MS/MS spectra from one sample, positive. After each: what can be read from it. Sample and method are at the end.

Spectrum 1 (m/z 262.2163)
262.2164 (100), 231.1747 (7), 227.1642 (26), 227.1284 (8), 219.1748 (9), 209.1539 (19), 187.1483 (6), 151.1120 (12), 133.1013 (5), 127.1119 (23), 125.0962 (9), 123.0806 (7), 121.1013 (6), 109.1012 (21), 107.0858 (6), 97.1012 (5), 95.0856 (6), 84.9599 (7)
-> Composition C17H28NO+; not identified further. Confidence 0.94. tR 129 s.
Peaks:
  262.2164 C17H28NO+ (precursor)
  231.1747 C16H23O+ (loss of CH5N)
  219.1748 C15H23O+ (loss of C2H5N)
  187.1483 C14H19+ (loss of C3H9NO)
  151.1120 C10H15O+ (loss of C7H13N)
  133.1013 C10H13+ (loss of C7H15NO)
  127.1119 C8H15O+ (loss of C9H13N)
  125.0962 C8H13O+ (loss of C9H15N)
  123.0806 C8H11O+ (loss of C9H17N)
  121.1013 C9H13+ (loss of C8H15NO)
  109.1012 C8H13+ (loss of C9H15NO)
  107.0858 C8H11+ (loss of C9H17NO)
  97.1012 C7H13+ (loss of C10H15NO)
  95.0856 C7H11+ (loss of C10H17NO)

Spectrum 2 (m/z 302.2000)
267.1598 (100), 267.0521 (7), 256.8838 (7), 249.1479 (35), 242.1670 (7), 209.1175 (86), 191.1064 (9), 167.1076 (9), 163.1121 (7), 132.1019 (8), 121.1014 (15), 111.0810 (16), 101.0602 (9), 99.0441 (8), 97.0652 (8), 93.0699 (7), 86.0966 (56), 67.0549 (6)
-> By mass alone: 121.1014 C9H13+, 111.0810 C7H11O+, 101.0602 C5H9O2+, 97.0652 C6H9O+, 93.0699 C7H9+, 86.0966 C5H12N+, 67.0549 C5H7+. tR 139 s.

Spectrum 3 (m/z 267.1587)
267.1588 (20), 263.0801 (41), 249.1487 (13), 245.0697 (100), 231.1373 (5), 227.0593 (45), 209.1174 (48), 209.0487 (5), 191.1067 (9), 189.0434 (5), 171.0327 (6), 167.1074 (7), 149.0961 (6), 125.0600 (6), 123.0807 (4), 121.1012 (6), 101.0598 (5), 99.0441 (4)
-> Composition C15H23O4+; not identified further. Some main peaks are unassigned, so the spectrum may be mixed. tR 139 s.

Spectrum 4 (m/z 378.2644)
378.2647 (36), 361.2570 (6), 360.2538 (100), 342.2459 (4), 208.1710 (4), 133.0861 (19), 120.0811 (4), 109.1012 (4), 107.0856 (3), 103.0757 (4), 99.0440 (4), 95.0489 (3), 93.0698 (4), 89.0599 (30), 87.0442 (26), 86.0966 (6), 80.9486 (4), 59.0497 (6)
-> C22H36NO4+; most likely C22H35NO4 as [M+H]+. No structure assigned. Confidence 0.84. tR 145 s.
Peaks:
  378.2647 C22H36NO4+ (precursor)
  360.2538 C22H34NO3+ (loss of H2O)
  120.0811 C8H10N+
  99.0440 C5H7O2+
  87.0442 C4H7O2+
  86.0966 C5H12N+
  59.0497 C3H7O+

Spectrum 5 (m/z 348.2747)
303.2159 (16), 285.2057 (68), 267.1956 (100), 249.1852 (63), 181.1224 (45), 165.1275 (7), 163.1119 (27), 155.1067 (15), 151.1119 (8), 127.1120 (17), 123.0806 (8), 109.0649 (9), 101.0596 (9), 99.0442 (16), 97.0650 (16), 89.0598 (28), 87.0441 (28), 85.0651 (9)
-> C18H38NO5+; most likely C18H34O5 as [M+NH4]+. No structure assigned. Confidence 0.89. tR 146 s.
Peaks:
  303.2159 C16H31O5+ (loss of C2H7N)
  285.2057 C16H29O4+ (loss of C2H9NO)
  267.1956 C16H27O3+ (loss of C2H11NO2)
  249.1852 C16H25O2+ (loss of C2H13NO3)
  181.1224 C11H17O2+ (loss of C7H21NO3)
  165.1275 C11H17O+ (loss of C7H21NO4)
  163.1119 C11H15O+ (loss of C7H23NO4)
  155.1067 C9H15O2+ (loss of C9H23NO3)
  151.1119 C10H15O+ (loss of C8H23NO4)
  127.1120 C8H15O+
  123.0806 C8H11O+
  109.0649 C7H9O+
  101.0596 C5H9O2+
  99.0442 C5H7O2+
  97.0650 C6H9O+
  87.0441 C4H7O2+
  85.0651 C5H9O+

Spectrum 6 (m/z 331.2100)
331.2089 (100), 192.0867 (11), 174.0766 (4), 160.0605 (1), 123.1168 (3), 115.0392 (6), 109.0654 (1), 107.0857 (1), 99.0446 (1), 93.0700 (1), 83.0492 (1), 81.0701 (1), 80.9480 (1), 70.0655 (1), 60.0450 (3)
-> Best ion formula, uncertain: C20H28NO3+. What was isolated is the M+1 isotope of that ion. tR 148 s.

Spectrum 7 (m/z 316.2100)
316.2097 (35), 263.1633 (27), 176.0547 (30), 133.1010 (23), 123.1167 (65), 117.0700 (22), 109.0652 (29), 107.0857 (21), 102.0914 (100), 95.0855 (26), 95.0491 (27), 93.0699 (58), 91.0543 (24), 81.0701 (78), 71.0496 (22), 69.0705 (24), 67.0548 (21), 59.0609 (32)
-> Best ion formula, uncertain: C16H30NO5+. A better scan would help confirm this. Confidence 0.87. tR 171 s.
Peaks:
  316.2097 C16H30NO5+ (precursor)
  263.1633 C16H23O3+ (loss of 2 H2O + NH3)
  176.0547 C6H10NO5+ (loss of C10H20)
  133.1010 C10H13+ (loss of C6H17NO5)
  123.1167 C9H15+ (loss of C7H15NO5)
  117.0700 C9H9+ (loss of C7H21NO5)
  109.0652 C7H9O+
  107.0857 C8H11+
  95.0855 C7H11+
  95.0491 C6H7O+
  93.0699 C7H9+
  91.0543 C7H7+
  81.0701 C6H9+
  71.0496 C4H7O+
  69.0705 C5H9+
  67.0548 C5H7+

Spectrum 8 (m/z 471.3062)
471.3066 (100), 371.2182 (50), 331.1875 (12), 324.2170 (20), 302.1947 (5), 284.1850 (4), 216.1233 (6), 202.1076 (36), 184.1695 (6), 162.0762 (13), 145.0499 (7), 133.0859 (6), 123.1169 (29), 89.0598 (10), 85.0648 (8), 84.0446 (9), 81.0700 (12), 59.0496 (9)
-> Best ion formula, uncertain: C24H43N2O7+. Confidence 0.78. tR 180 s.
Peaks:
  471.3066 C24H43N2O7+ (precursor)
  371.2182 C18H31N2O6+ (loss of C6H12O)
  331.1875 C15H27N2O6+ (loss of C9H16O)
  324.2170 C18H30NO4+ (loss of C6H13NO3)
  284.1850 C15H26NO4+ (loss of C9H17NO3)
  216.1233 C10H18NO4+
  202.1076 C9H16NO4+
  184.1695 C11H22NO+
  162.0762 C6H12NO4+
  145.0499 C6H9O4+
  123.1169 C9H15+
  85.0648 C5H9O+
  84.0446 C4H6NO+
  81.0700 C6H9+
  59.0496 C3H7O+

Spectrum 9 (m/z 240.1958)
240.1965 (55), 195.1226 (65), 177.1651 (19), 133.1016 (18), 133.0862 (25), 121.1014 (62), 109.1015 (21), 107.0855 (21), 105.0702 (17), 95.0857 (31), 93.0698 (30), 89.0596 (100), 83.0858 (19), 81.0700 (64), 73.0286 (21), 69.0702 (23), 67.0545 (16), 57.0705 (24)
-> Best ion formula, uncertain: C14H26NO2+. Confidence 0.83. tR 196 s.
Peaks:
  240.1965 C14H26NO2+ (precursor)
  121.1014 C9H13+ (loss of C5H13NO2)
  109.1015 C8H13+ (loss of C6H13NO2)
  107.0855 C8H11+ (loss of C6H15NO2)
  105.0702 C8H9+ (loss of C6H17NO2)
  95.0857 C7H11+ (loss of C7H15NO2)
  93.0698 C7H9+ (loss of C7H17NO2)
  83.0858 C6H11+ (loss of C8H15NO2)
  81.0700 C6H9+ (loss of C8H17NO2)
  73.0286 C3H5O2+ (loss of C11H21N)
  69.0702 C5H9+ (loss of C9H17NO2)
  67.0545 C5H7+ (loss of C9H19NO2)
  57.0705 C4H9+ (loss of C10H17NO2)

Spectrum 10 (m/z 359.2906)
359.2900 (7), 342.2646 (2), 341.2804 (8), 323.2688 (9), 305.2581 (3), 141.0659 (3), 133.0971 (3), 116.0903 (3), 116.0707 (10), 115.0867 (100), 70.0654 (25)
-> Likely 3-hydroxytetradecanoyl ornithine, CCCCCCCCCCCC(O)CC(=O)NC(CCCN)C(=O)O or a close isomer (C19H38N2O4, [M+H]+). Likely class: Carboxylic acids and derivatives. Confidence 0.71. tR 202 s.
Ranked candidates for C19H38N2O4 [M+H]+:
  3-hydroxytetradecanoyl ornithine, CCCCCCCCCCCC(O)CC(=O)NC(CCCN)C(=O)O (71%)
  other (29%)
Peaks:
  359.2900 C19H39N2O4+ (precursor)
  341.2804 C19H37N2O3+ (loss of H2O)
  323.2688 C19H35N2O2+ (loss of 2 H2O)
  116.0707 C5H10NO2+
  115.0867 C5H11N2O+
  70.0654 C4H8N+

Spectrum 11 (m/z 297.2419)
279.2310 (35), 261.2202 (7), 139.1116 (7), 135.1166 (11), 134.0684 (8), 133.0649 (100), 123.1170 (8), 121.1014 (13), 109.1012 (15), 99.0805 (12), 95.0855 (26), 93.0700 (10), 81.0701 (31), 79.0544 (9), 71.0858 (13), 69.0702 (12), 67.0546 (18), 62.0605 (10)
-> Composition C18H33O3+; not identified further. A better scan would help confirm this. Confidence 0.91. tR 214 s.
Peaks:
  279.2310 C18H31O2+ (loss of H2O)
  261.2202 C18H29O+ (loss of 2 H2O)
  139.1116 C9H15O+ (loss of C9H18O2)
  135.1166 C10H15+ (loss of C8H18O3)
  133.0649 C9H9O+ (loss of C9H24O2)
  123.1170 C9H15+ (loss of C9H18O3)
  121.1014 C9H13+ (loss of C9H20O3)
  109.1012 C8H13+ (loss of C10H20O3)
  99.0805 C6H11O+ (loss of C12H22O2)
  95.0855 C7H11+
  93.0700 C7H9+
  81.0701 C6H9+
  79.0544 C6H7+
  71.0858 C5H11+
  69.0702 C5H9+
  67.0546 C5H7+

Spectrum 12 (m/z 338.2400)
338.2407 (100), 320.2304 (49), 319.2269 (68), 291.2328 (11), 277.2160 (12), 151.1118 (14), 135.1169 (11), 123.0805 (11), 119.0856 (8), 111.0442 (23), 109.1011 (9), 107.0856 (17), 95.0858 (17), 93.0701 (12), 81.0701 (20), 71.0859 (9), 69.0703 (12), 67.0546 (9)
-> Composition C20H33O4+; not identified further. What was isolated is the M+1 isotope of that ion. Confidence 0.91. tR 248 s.

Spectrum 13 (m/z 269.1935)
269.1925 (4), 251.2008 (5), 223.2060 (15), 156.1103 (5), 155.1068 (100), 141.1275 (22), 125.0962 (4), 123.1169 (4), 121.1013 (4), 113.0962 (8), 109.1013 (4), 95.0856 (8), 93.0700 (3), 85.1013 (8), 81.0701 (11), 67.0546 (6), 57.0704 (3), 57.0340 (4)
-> By mass alone: 113.0962 C7H13O+, 95.0856 C7H11+, 85.1013 C6H13+, 81.0701 C6H9+, 67.0546 C5H7+. tR 254 s.

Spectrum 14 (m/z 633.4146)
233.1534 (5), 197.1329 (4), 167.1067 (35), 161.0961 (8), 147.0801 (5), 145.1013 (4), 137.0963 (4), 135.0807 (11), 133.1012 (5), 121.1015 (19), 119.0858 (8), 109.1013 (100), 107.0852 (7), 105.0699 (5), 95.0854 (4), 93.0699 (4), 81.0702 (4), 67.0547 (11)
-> [M+H]+ of C40H56O6; a weak lead is 19'-Hydroxyfucoxanthinol, CC(C=CC=C(C=C=C1C(C)(C)CC(O)CC1(C)O)CO)=CC=CC=C(C)C=CC=C(C)C(=O)CC12OC1(C)CC(O)CC2(C)C or something close to it. Likely class: Prenol lipids. Confidence 0.50. tR 254 s.
Peaks:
  233.1534 C15H21O2+
  197.1329 C15H17+
  167.1067 C10H15O2+
  161.0961 C11H13O+
  147.0801 C10H11O+
  145.1013 C11H13+
  137.0963 C9H13O+
  135.0807 C9H11O+
  133.1012 C10H13+
  121.1015 C9H13+
  119.0858 C9H11+
  109.1013 C8H13+
  107.0852 C8H11+
  105.0699 C8H9+
  95.0854 C7H11+
  93.0699 C7H9+
  81.0702 C6H9+
  67.0547 C5H7+

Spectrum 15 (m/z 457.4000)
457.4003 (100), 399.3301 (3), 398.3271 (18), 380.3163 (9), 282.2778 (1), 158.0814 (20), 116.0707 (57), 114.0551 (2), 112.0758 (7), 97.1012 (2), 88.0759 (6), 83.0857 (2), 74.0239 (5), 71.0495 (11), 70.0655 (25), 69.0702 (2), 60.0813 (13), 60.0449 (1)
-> Losses from the precursor: C3H9N to 398.3271. Candidate ion formulas, none certain: C26H53N2O4+, score 0.58. The first would be C26H52N2O4 as [M+H]+. Under C26H53N2O4+: assigned ions: 398.3271 C23H44NO4+, 380.3163 C23H42NO3+, 158.0814 C7H12NO3+, 116.0707 C5H10NO2+, 112.0758 C6H10NO+, 88.0759 C4H10NO+, 83.0857 C6H11+, 74.0239 C2H4NO2+, 71.0495 C4H7O+, 70.0655 C4H8N+, 60.0813 C3H10N+. tR 258 s.

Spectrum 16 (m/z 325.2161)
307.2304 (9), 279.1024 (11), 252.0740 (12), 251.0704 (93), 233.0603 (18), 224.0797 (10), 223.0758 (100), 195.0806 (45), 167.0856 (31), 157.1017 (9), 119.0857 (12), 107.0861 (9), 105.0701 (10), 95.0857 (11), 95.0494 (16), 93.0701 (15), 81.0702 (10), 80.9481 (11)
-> Composition C22H29O2+; not identified further. A better scan would help confirm this. Some main peaks are unassigned, so the spectrum may be mixed. tR 260 s.

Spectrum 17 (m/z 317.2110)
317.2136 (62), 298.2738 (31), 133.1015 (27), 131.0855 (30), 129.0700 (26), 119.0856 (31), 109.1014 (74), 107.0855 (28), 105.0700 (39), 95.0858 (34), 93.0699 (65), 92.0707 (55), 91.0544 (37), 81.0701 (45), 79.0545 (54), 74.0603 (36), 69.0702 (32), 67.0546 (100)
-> By mass alone: 133.1015 C10H13+, 131.0855 C10H11+, 129.0700 C10H9+, 119.0856 C9H11+, 109.1014 C8H13+, 107.0855 C8H11+, 105.0700 C8H9+, 95.0858 C7H11+, 93.0699 C7H9+, 92.0707 C3H10NO2+, 91.0544 C7H7+, 81.0701 C6H9+, 79.0545 C6H7+, 74.0603 C3H8NO+, 69.0702 C5H9+, 67.0546 C5H7+. tR 266 s.

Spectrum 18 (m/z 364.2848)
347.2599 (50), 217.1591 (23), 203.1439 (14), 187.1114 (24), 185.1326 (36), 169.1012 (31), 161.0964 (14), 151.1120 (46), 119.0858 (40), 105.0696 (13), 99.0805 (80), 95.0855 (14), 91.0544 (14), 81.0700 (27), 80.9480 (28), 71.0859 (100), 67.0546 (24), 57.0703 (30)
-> Tentatively the lipid FA 20:5;O ethyl ester (C22H34O3, [M+NH4]+). Confidence 0.65. tR 273 s.
Peaks:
  347.2599 C22H35O3+ (loss of NH3)
  217.1591 C15H21O+ (loss of C7H17NO2)
  203.1439 C14H19O+ (loss of C8H19NO2)
  187.1114 C13H15O+ (loss of C9H23NO2)
  185.1326 C14H17+ (loss of C8H21NO3)
  169.1012 C13H13+ (loss of C9H25NO3)
  161.0964 C11H13O+
  151.1120 C10H15O+
  119.0858 C9H11+
  105.0696 C8H9+
  99.0805 C6H11O+
  95.0855 C7H11+
  91.0544 C7H7+
  81.0700 C6H9+
  71.0859 C5H11+
  67.0546 C5H7+
  57.0703 C4H9+

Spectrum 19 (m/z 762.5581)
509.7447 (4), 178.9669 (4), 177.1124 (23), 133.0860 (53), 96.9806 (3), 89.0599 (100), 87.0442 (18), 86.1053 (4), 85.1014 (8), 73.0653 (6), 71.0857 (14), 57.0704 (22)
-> C37H80NO14+; most likely C37H76O14 as [M+NH4]+. No structure assigned. Likely class: Organooxygen compounds. Confidence 0.85. tR 275 s.
Ranked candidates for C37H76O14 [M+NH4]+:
  CCCCCCCCCCCOCCOCCOCCOCCOCCOCCOCCOCCOCCOCCOCCOCCOCCO (48%)
  other (52%)
Peaks:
  177.1124 C8H17O4+
  133.0860 C6H13O3+
  89.0599 C4H9O2+
  87.0442 C4H7O2+
  85.1014 C6H13+
  73.0653 C4H9O+
  71.0857 C5H11+
  57.0704 C4H9+

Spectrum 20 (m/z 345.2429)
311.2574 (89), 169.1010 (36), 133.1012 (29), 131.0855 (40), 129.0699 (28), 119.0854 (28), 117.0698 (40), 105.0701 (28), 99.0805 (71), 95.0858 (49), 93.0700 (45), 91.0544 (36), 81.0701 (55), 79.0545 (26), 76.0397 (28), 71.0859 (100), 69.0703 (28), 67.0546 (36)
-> C22H33O3+; most likely C22H32O3 as [M+H]+. No structure assigned. A better scan would help confirm this. Confidence 0.79. tR 284 s.
Peaks:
  169.1010 C13H13+ (loss of C9H20O3)
  133.1012 C10H13+
  131.0855 C10H11+
  129.0699 C10H9+
  119.0854 C9H11+
  117.0698 C9H9+
  105.0701 C8H9+
  99.0805 C6H11O+
  95.0858 C7H11+
  93.0700 C7H9+
  91.0544 C7H7+
  81.0701 C6H9+
  79.0545 C6H7+
  71.0859 C5H11+
  69.0703 C5H9+
  67.0546 C5H7+

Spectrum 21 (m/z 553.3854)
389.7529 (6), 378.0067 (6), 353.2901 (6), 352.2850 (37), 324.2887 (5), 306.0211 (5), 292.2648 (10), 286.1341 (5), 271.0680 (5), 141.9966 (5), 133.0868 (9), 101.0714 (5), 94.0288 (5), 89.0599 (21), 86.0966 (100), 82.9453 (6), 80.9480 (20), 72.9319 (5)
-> By mass alone: 133.0868 C6H13O3+, 101.0714 C4H9N2O+, 94.0288 C5H4NO+, 89.0599 C4H9O2+, 86.0966 C5H12N+. Candidate ion formulas, none certain: C30H53N2O7+, score 0.09. tR 305 s.

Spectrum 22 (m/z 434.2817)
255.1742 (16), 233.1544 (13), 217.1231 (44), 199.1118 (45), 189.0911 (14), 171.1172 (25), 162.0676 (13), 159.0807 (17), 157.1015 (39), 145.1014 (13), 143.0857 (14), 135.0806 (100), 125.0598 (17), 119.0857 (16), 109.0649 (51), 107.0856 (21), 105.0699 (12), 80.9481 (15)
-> By mass alone: 171.1172 C13H15+, 157.1015 C12H13+, 145.1014 C11H13+, 143.0857 C11H11+, 119.0857 C9H11+, 109.0649 C7H9O+, 107.0856 C8H11+, 105.0699 C8H9+. Candidate ion formulas, none certain: C25H41NO3P+, score 0.13. tR 307 s.

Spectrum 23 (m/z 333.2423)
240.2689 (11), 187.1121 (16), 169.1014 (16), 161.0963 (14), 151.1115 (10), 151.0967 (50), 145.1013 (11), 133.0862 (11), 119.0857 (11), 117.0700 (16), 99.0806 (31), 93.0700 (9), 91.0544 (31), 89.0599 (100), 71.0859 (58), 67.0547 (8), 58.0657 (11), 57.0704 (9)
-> C21H33O3+; most likely C21H32O3 as [M+H]+. No structure assigned. Confidence 0.87. tR 308 s.
Peaks:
  187.1121 C13H15O+ (loss of C8H18O2)
  169.1014 C13H13+ (loss of C8H20O3)
  161.0963 C11H13O+ (loss of C10H20O2)
  151.1115 C10H15O+ (loss of C11H18O2)
  145.1013 C11H13+ (loss of C10H20O3)
  119.0857 C9H11+
  117.0700 C9H9+
  99.0806 C6H11O+
  93.0700 C7H9+
  91.0544 C7H7+
  71.0859 C5H11+
  67.0547 C5H7+
  57.0704 C4H9+

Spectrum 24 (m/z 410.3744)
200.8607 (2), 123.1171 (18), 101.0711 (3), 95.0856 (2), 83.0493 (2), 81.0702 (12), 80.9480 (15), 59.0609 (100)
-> By mass alone: 123.1171 C9H15+, 81.0702 C6H9+, 59.0609 C2H7N2+. Candidate ion formulas, none certain: C24H48N3O2+, score 0.23. tR 311 s.

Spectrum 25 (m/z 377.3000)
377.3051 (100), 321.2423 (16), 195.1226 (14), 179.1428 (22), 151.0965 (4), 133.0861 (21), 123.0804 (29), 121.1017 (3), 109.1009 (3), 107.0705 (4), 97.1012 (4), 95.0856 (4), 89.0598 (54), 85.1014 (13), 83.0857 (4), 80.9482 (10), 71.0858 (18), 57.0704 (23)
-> By mass alone: 133.0861 C6H13O3+, 121.1017 C9H13+, 109.1009 C8H13+, 107.0705 C4H11O3+, 97.1012 C7H13+, 95.0856 C7H11+, 89.0598 C4H9O2+, 85.1014 C6H13+, 83.0857 C6H11+, 71.0858 C5H11+, 57.0704 C4H9+. tR 312 s.

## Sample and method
Source given for the study: environmental samples
MS platform: Q Exactive
Preparation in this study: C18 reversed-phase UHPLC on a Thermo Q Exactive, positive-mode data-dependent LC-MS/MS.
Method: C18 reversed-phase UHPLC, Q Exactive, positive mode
Dataset: EMP 500 Metabolomics
Keywords: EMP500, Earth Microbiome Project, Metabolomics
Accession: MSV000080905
